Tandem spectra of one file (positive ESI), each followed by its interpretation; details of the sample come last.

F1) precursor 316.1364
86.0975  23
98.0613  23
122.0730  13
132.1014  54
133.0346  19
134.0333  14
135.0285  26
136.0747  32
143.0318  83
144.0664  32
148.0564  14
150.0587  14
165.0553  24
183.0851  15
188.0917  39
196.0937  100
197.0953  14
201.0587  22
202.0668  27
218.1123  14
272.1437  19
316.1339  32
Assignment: Tentatively CC(C)CC(NC(C=O)C(O)C(O)C(O)CO)C(=O)O or a related isomer (C12H23NO7, [M+Na]+). This scan alone may not settle the call. Confidence 0.65. tR 0.4 min.
Peak assignments: 86.0975: C5H12N+; 98.0613: C5H8NO+; 132.1014: C6H14NO2+; 135.0285: C4H7O5+; 136.0747: C6H11NNaO+; 143.0318: C4H8NaO4+; 144.0664: C6H10NO3+; 165.0553: C9H9O3+; 183.0851: C6H15O6+; 196.0937: C8H15NNaO3+
Structure candidates for C12H23NO7 [M+Na]+, most likely first: CC(C)CC(NC(C=O)C(O)C(O)C(O)CO)C(=O)O: 24%; CCC(C)C(NC(C=O)C(O)C(O)C(O)CO)C(=O)O (in silico): 5%; something else: 71%

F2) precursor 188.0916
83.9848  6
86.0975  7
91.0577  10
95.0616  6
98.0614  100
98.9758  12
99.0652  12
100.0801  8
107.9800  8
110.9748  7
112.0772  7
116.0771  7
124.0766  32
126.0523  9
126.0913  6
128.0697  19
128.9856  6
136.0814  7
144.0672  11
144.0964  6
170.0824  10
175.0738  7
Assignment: Likely formula C8H13NO4 ([M+H]+, ion C8H14NO4+). Confidence 0.82. tR 0.5 min.
Peak assignments: 86.0975: C5H12N+; 98.0614: C5H8NO+; 112.0772: C6H10NO+; 124.0766: C7H10NO+; 126.0913: C7H12NO+; 128.0697: C6H10NO2+; 144.0672: C6H10NO3+; 170.0824: C8H12NO3+
Structure candidates for C8H13NO4 [M+H]+, most likely first: C=NC1=CC(O)(C(C)O)C(O)C1O: 10%; something else: 90%

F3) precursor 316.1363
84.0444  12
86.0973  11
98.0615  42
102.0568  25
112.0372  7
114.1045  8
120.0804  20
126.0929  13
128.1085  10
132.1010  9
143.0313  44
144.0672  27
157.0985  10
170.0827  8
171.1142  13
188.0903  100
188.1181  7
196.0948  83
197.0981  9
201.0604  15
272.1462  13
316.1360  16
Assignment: Tentatively CC(C)CC(NC(C=O)C(O)C(O)C(O)CO)C(=O)O or a related isomer (C12H23NO7, [M+Na]+). This scan alone may not settle the call. Confidence 0.55. tR 0.5 min.
Peak assignments: 84.0444: C4H6NO+; 86.0973: C5H12N+; 98.0615: C5H8NO+; 102.0568: C4H8NO2+; 112.0372: C3H7NNaO2+; 126.0929: C7H12NO+; 128.1085: C7H14NO+; 132.1010: C6H14NO2+; 143.0313: C4H8NaO4+; 144.0672: C6H10NO3+; 170.0827: C8H12NO3+; 196.0948: C8H15NNaO3+; 272.1462: C11H23NNaO5+; 316.1360: C12H23NNaO7+ precursor
Structure candidates for C12H23NO7 [M+Na]+, most likely first: CC(C)CC(NC(C=O)C(O)C(O)C(O)CO)C(=O)O: 19%; CCC(C)C(NC(C=O)C(O)C(O)C(O)CO)C(=O)O (in silico): 4%; something else: 77%

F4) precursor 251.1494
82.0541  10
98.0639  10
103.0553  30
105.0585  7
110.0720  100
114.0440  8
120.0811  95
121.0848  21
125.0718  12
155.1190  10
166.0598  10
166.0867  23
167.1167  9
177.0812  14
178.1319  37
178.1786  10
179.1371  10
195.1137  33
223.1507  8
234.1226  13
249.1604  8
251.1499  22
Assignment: Likely formula C12H18N4O2 ([M+H]+, ion C12H19N4O2+). Likely class: Carboxylic acids and derivatives. This scan alone may not settle the call. Confidence 0.74. tR 0.5 min.
Peak assignments: 103.0553: C8H7+; 110.0720: C5H8N3+; 120.0811: C8H10N+; 125.0718: C6H9N2O+; 155.1190: C8H15N2O+; 166.0867: C9H12NO2+; 167.1167: C9H15N2O+; 195.1137: C10H15N2O2+; 234.1226: C12H16N3O2+; 251.1499: C12H19N4O2+ precursor
Structure candidates for C12H18N4O2 [M+H]+, most likely first: Cyclo(histidyl-leucyl), CC(C)CC1NC(=O)C(Cc2cnc[nH]2)NC1=O: 28%; something else: 72%

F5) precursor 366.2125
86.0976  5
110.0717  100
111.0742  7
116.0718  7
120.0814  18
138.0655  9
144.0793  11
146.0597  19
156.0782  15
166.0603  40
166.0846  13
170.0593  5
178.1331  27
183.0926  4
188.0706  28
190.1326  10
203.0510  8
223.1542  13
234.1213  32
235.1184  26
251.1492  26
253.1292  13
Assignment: Tentatively CC(C)CC(N)C(=O)NC(Cc1cnc[nH]1)C(=O)N1CCCC1C(=O)O or a related isomer (C17H27N5O4, [M+H]+). Confidence 0.51. tR 0.6 min.
Peak assignments: 86.0976: C5H12N+; 110.0717: C5H8N3+; 116.0718: C5H10NO2+; 120.0814: C8H10N+; 138.0655: C6H8N3O+; 146.0597: C9H8NO+; 156.0782: C6H10N3O2+; 166.0603: C7H8N3O2+; 166.0846: C4H12N3O4+; 178.1331: C10H16N3+; 183.0926: C12H11N2+; 188.0706: C11H10NO2+; 223.1542: C11H19N4O+; 234.1213: C7H16N5O4+; 235.1184: C11H15N4O2+; 251.1492: C12H19N4O2+; 253.1292: C11H17N4O3+
Structure candidates for C17H27N5O4 [M+H]+, most likely first: CC(C)CC(N)C(=O)NC(Cc1cnc[nH]1)C(=O)N1CCCC1C(=O)O: 20%; CCC(C)C(N)C(=O)NC(Cc1cnc[nH]1)C(=O)N1CCCC1C(=O)O: 12%; something else: 68%

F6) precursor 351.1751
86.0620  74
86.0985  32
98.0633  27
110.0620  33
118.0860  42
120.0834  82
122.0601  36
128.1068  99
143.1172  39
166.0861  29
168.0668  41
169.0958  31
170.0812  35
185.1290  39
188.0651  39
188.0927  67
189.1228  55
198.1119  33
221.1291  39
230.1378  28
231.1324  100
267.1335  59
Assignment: Precursor loses C6H10O5 to 189.1228. Low-mass fragments fit 118.0860 C5H12NO2+, 110.0620 C6H8NO+, 86.0985 C5H12N+, 86.0620 C4H8NO+. No formula scored well. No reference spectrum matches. tR 0.6 min.

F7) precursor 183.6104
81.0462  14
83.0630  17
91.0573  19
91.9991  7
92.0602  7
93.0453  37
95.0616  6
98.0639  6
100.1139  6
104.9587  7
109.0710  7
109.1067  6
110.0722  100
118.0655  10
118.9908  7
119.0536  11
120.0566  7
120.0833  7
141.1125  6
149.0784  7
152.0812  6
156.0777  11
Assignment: No formula scored well. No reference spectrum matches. tR 0.6 min.

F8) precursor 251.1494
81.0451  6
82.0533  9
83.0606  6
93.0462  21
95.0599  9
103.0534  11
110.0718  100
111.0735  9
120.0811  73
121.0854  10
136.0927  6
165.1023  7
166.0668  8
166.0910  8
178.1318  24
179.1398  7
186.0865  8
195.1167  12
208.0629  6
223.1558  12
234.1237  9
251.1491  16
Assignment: The ion is C12H19N4O2+. Likely class: Carboxylic acids and derivatives. This scan alone may not settle the call. Confidence 0.91. tR 0.7 min.
Peak assignments: 81.0451: C4H5N2+; 83.0606: C4H7N2+; 93.0462: C5H5N2+; 95.0599: C5H7N2+; 103.0534: C8H7+; 110.0718: C5H8N3+; 120.0811: C8H10N+; 165.1023: C9H13N2O+; 223.1558: C11H19N4O+; 234.1237: C12H16N3O2+; 251.1491: C12H19N4O2+ precursor
Structure candidates, most likely first: Histidinyl-Isoleucine, CCC(C)C(NC(=O)C(N)Cc1c[nH]cn1)C(=O)O as [M+H-H2O]+: 26%; Cyclo(histidyl-leucyl), CC(C)CC1NC(=O)C(Cc2cnc[nH]2)NC1=O as [M+H]+: 17%; Histidinyl-Leucine, CC(C)CC(NC(=O)C(N)Cc1c[nH]cn1)C(=O)O as [M+H-H2O]+: 4%; something else: 53%

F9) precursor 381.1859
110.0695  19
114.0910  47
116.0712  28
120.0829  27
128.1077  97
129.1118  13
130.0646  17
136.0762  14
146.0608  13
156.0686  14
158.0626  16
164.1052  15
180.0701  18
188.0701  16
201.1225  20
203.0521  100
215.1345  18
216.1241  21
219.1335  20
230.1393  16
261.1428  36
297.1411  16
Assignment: Best ion formula, uncertain: C15H29N2O9+. This spectrum alone may not be enough to confirm it. Confidence 0.51. tR 0.8 min.
Peak assignments: 114.0910: C6H12NO+; 116.0712: C5H10NO2+; 120.0829: C8H10N+; 128.1077: C7H14NO+; 130.0646: C9H8N+; 136.0762: C8H10NO+; 146.0608: C9H8NO+; 188.0701: C11H10NO2+; 201.1225: C9H17N2O3+; 216.1241: C10H18NO4+; 219.1335: C9H19N2O4+; 230.1393: C11H20NO4+; 261.1428: C11H21N2O5+

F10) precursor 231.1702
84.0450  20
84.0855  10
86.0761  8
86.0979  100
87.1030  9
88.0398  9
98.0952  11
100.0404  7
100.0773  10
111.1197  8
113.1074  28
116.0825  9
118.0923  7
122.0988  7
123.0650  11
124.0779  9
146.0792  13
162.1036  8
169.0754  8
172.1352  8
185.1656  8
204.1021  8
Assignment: Best ion formula, uncertain: C11H23N2O3+. Confidence 0.59. tR 0.8 min.
Peak assignments: 84.0450: C4H6NO+; 86.0979: C5H12N+; 88.0398: C3H6NO2+; 98.0952: C6H12N+; 100.0404: C4H6NO2+; 100.0773: C5H10NO+; 113.1074: C6H13N2+; 124.0779: C7H10NO+; 172.1352: C9H18NO2+; 185.1656: C10H21N2O+

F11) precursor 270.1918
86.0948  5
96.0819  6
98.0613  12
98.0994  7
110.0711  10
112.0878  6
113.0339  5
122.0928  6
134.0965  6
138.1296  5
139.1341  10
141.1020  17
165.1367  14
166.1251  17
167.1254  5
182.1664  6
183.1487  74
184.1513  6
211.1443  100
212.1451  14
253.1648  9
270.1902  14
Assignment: Tentatively cyclo(L-Leu-Arg), CC(C)CC1NC(=O)C(CCCNC(=N)N)NC1=O or a related isomer (C12H23N5O2, [M+H]+). Likely class: Carboxylic acids and derivatives. Confidence 0.57. tR 0.9 min.
Peak assignments: 96.0819: C6H10N+; 98.0613: C5H8NO+; 110.0711: C5H8N3+; 112.0878: C5H10N3+; 113.0339: C4H5N2O2+; 122.0928: C3H12N3O2+; 134.0965: C9H12N+; 138.1296: C9H16N+; 141.1020: C7H13N2O+; 165.1367: C5H17N4O2+; 166.1251: C10H16NO+; 182.1664: C10H20N3+; 183.1487: C10H19N2O+; 211.1443: C11H19N2O2+; 253.1648: C12H21N4O2+; 270.1902: C12H24N5O2+ precursor
Structure candidates for C12H23N5O2 [M+H]+, most likely first: cyclo(L-Leu-Arg), CC(C)CC1NC(=O)C(CCCNC(=N)N)NC1=O: 57%; CCC(C)C1NC(=O)C(CCCNC(=N)N)NC1=O (in silico): 5%; something else: 38%

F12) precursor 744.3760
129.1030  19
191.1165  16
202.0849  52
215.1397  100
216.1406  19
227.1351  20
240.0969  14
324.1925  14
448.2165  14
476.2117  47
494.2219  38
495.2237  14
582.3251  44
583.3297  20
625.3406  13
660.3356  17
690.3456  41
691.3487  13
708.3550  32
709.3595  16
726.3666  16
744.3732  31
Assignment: Precursor loses H2O to 726.3666, 2 H2O to 708.3550, 3 H2O to 690.3456, C6H10O5 to 582.3251. No formula scored well. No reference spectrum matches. tR 0.9 min.

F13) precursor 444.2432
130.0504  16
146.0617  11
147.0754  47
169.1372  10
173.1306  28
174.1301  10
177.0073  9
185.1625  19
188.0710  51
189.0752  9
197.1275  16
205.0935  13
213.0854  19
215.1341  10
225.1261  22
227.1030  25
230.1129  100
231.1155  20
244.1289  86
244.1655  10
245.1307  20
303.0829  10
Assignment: Likely formula C19H33N5O7 ([M+H]+, ion C19H34N5O7+). This scan alone may not settle the call. Confidence 0.84. tR 0.9 min.
Peak assignments: 130.0504: C5H8NO3+; 146.0617: C9H8NO+; 173.1306: C8H17N2O2+; 174.1301: C12H16N+; 188.0710: C11H10NO2+; 205.0935: C6H13N4O4+; 227.1030: C10H15N2O4+; 244.1655: C11H22N3O3+
Structure candidates for C19H33N5O7 [M+H]+, most likely first: CC(C)C(NC(=O)C(N)C(C)O)C(=O)N1CCCC1C(=O)NC(CCC(N)=O)C(=O)O (in silico): 6%; CCC(C)C(NC(=O)C(N)CO)C(=O)N1CCCC1C(=O)NC(CCC(N)=O)C(=O)O (in silico): 4%; something else: 90%

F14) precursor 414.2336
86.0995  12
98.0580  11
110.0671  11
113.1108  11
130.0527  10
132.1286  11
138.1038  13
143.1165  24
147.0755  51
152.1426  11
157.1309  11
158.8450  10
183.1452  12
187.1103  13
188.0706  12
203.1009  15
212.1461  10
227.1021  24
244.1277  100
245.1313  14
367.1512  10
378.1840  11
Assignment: Likely formula C18H31N5O6 ([M+H]+, ion C18H32N5O6+). Likely class: Polypeptides. This scan alone may not settle the call. Confidence 0.82. tR 1.1 min.
Peak assignments: 138.1038: C7H12N3+; 152.1426: C10H18N+; 188.0706: C11H10NO2+; 212.1461: C15H18N+
Structure candidates for C18H31N5O6 [M+H]+, most likely first: CCC(C)C(NC(=O)CN)C(=O)N1CCCC1C(=O)NC(CCC(N)=O)C(=O)O (in silico): 9%; CC(C)CC(NC(=O)CN)C(=O)N1CCCC1C(=O)NC(CCC(N)=O)C(=O)O (in silico): 8%; something else: 83%

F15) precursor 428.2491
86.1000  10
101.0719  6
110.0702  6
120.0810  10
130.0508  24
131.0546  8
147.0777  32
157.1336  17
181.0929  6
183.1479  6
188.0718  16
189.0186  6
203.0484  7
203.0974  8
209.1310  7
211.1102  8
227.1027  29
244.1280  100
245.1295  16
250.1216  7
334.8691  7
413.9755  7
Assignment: Likely formula C19H33N5O6 ([M+H]+, ion C19H34N5O6+). Likely class: Polypeptides. This scan alone may not settle the call. Confidence 0.88. tR 1.1 min.
Peak assignments: 101.0719: C4H9N2O+; 110.0702: C5H8N3+; 120.0810: C8H10N+; 130.0508: C5H8NO3+; 147.0777: C5H11N2O3+; 157.1336: C8H17N2O+; 181.0929: C4H13N4O4+; 188.0718: C11H10NO2+; 227.1027: C10H15N2O4+
Structure candidates for C19H33N5O6 [M+H]+, most likely first: CC(C)CC(NC(=O)C(C)N)C(=O)N1CCCC1C(=O)NC(CCC(N)=O)C(=O)O (in silico): 11%; CCC(C)C(NC(=O)C(C)N)C(=O)N1CCCC1C(=O)NC(CCC(N)=O)C(=O)O (in silico): 6%; something else: 83%

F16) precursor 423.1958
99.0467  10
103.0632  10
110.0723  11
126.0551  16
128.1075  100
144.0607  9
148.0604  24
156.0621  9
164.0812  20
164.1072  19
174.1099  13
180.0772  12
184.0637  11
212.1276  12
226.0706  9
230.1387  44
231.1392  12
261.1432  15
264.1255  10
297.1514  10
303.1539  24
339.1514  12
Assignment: Precursor loses C6H10O5 to 261.1432. Candidate ion formulas, none certain: C21H31N2O5S+ (score 0.09, explains 96%). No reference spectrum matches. tR 1.1 min.

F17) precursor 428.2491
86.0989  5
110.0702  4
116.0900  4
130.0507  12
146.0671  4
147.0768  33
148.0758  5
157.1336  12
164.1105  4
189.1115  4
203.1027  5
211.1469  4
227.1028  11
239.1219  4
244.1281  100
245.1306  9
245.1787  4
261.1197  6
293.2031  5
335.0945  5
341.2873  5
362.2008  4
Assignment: Likely formula C19H33N5O6 ([M+H]+, ion C19H34N5O6+). Likely class: Polypeptides. This scan alone may not settle the call. Confidence 0.93. tR 1.2 min.
Peak assignments: 130.0507: C5H8NO3+; 147.0768: C5H11N2O3+; 148.0758: C9H10NO+; 157.1336: C8H17N2O+; 203.1027: C8H15N2O4+; 227.1028: C10H15N2O4+; 239.1219: C8H19N2O6+; 245.1787: C14H21N4+; 261.1197: C9H17N4O5+
Structure candidates for C19H33N5O6 [M+H]+, most likely first: CCC(C)C(NC(=O)C(C)N)C(=O)N1CCCC1C(=O)NC(CCC(N)=O)C(=O)O (in silico): 13%; CC(C)CC(NC(=O)C(C)N)C(=O)N1CCCC1C(=O)NC(CCC(N)=O)C(=O)O (in silico): 8%; something else: 79%

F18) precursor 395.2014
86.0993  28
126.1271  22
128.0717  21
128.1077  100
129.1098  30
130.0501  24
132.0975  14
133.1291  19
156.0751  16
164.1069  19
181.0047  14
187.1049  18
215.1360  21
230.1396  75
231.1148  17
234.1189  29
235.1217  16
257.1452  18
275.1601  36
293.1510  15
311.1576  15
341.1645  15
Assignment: Precursor loses C6H12O6 to 215.1360. Low-mass fragments fit 126.1271 C8H16N+. No formula scored well. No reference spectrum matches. tR 1.3 min.

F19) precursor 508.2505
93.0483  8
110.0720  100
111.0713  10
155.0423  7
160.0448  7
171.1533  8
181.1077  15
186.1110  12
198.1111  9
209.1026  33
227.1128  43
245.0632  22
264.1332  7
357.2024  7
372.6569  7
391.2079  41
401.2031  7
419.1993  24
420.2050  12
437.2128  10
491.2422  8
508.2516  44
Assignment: Likely formula C22H33N7O7 ([M+H]+, ion C22H34N7O7+). This scan alone may not settle the call. Confidence 0.84. tR 1.3 min.
Peak assignments: 110.0720: C5H8N3+; 391.2079: C18H27N6O4+; 401.2031: C17H29N4O7+; 437.2128: C19H29N6O6+; 508.2516: C22H34N7O7+ precursor
Structure candidates for C22H33N7O7 [M+H]+, most likely first: CCC(C)C(NC(=O)CNC(=O)C1CCC(=O)N1)C(=O)NC(Cc1cnc[nH]1)C(=O)NC(C)C(=O)O (in silico): 17%; something else: 83%

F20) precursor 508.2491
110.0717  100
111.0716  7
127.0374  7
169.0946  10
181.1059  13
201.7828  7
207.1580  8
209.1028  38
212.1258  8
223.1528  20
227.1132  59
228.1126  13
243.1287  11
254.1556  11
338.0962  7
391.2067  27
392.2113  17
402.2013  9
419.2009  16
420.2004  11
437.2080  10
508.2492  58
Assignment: Likely formula C22H33N7O7 ([M+H]+, ion C22H34N7O7+). This scan alone may not settle the call. Confidence 0.80. tR 1.3 min.
Peak assignments: 110.0717: C5H8N3+; 243.1287: C6H19N4O6+; 338.0962: C14H16N3O7+; 419.2009: C19H27N6O5+; 420.2004: C18H26N7O5+; 437.2080: C20H29N4O7+; 508.2492: C22H34N7O7+ precursor
Structure candidates for C22H33N7O7 [M+H]+, most likely first: CCC(C)C(NC(=O)CNC(=O)C1CCC(=O)N1)C(=O)NC(Cc1cnc[nH]1)C(=O)NC(C)C(=O)O (in silico): 15%; something else: 85%

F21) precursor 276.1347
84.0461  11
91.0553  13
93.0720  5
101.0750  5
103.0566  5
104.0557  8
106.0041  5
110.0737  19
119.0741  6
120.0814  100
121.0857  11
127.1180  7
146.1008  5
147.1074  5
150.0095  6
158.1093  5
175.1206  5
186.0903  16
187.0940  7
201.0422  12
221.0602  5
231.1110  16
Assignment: Likely formula C14H17N3O3 ([M+H]+, ion C14H18N3O3+). This scan alone may not settle the call. Confidence 0.76. tR 1.3 min.
Peak assignments: 84.0461: C4H6NO+; 91.0553: C7H7+; 93.0720: C7H9+; 106.0041: C4N3O+; 120.0814: C8H10N+; 186.0903: C12H12NO+; 231.1110: C13H15N2O2+

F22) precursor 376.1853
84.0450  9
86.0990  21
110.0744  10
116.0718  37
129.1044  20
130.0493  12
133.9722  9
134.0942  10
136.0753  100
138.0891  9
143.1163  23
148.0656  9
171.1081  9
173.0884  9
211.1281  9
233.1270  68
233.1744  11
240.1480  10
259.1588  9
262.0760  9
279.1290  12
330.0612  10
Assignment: Tentatively Pro-Tyr-Pro, O=C(NC(Cc1ccc(O)cc1)C(=O)N1CCCC1C(=O)O)C1CCCN1 or a related isomer (C19H25N3O5, [M+H]+). This scan alone may not settle the call. Confidence 0.50. tR 1.4 min.
Peak assignments: 84.0450: C4H6NO+; 116.0718: C5H10NO2+; 129.1044: C6H13N2O+; 130.0493: C5H8NO3+; 136.0753: C8H10NO+; 138.0891: C3H12N3O3+; 211.1281: C7H19N2O5+
Structure candidates for C19H25N3O5 [M+H]+, most likely first: Pro-Tyr-Pro, O=C(NC(Cc1ccc(O)cc1)C(=O)N1CCCC1C(=O)O)C1CCCN1: 39%; Tyr-Pro-Pro, NC(Cc1ccc(O)cc1)C(=O)N1CCCC1C(=O)N1CCCC1C(=O)O: 3%; something else: 58%

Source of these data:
Instrument: maxis
Preparation in this study: Untargeted reversed-phase C18 HRLC-MS/MS on a Bruker maxis instrument.
Run type: medium control
Medium: RPMI
Title: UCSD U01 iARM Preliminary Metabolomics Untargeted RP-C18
Keywords: UCSD U01
MassIVE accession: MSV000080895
